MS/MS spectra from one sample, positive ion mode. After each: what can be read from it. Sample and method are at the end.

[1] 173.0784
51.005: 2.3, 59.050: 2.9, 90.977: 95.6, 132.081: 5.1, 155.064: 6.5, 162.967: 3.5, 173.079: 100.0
Tentative composition C6H14NaO4+. This spectrum alone may not be enough to confirm it. Eluted at 13.7 min.

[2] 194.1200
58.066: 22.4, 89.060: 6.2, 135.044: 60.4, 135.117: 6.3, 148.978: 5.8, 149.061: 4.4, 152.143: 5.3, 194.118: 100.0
Ion C11H16NO2+, likely [M+H]+ of C11H15NO2; structure open. Estimated probability 0.81. Eluted at 13.7 min.
Assigned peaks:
  194.118 C11H16NO2+ (precursor)
  135.117 C10H15+ (loss of CHNO2)
  135.044 C8H7O2+ (loss of C3H9N)
  58.066 C3H8N+
Possible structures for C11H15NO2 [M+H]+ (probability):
  Butyl 4-aminobenzoate, CCCCOC(=O)c1ccc(N)cc1, p=0.20
  pentyl pyridine-4-carboxylate, CCCCCOC(=O)c1ccncc1, p=0.04
  not listed, p=0.76

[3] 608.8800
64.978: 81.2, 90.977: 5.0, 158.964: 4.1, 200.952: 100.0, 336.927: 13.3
Reads as inorganic or metal-containing ion. Estimated probability 0.80. Eluted at 13.7 min.

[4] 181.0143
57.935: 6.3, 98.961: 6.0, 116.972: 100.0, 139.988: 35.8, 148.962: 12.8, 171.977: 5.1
Reads as inorganic or metal-containing ion. Estimated probability 0.80. Eluted at 13.6 min.

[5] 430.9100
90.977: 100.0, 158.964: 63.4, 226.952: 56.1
Reads as inorganic or metal-containing ion. Estimated probability 0.80. Eluted at 13.6 min.

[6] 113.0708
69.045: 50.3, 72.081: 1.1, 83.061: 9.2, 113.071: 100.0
Tentatively OCCn1ccnc1 or a related isomer (C5H8N2O, [M+H]+). Estimated probability 0.51. Eluted at 13.7 min.
Assigned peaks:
  113.071 C5H9N2O+ (precursor)
  83.061 C4H7N2+ (loss of CH2O)
  69.045 C3H5N2+ (loss of C2H4O)
Possible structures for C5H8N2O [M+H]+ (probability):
  OCCn1ccnc1, p=0.37
  not listed, p=0.63

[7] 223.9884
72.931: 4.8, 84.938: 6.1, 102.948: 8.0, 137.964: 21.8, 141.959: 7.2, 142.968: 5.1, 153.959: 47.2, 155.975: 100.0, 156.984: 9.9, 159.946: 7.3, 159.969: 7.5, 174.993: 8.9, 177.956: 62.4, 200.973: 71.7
Reads as inorganic or metal-containing ion. Estimated probability 0.80. Eluted at 13.7 min.

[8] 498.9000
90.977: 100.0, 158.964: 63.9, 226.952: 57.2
Probably not a sample metabolite as such: salt cluster ion, C7H3O10F6Na6+. Estimated probability 0.96. Eluted at 13.7 min.

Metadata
Mass spectrometer: Q Exactive
Study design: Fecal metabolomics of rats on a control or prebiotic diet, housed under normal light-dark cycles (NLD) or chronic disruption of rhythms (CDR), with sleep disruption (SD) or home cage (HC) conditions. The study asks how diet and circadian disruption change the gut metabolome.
Sample: run type: blank
Title: ONR Primary - Rat - fecal
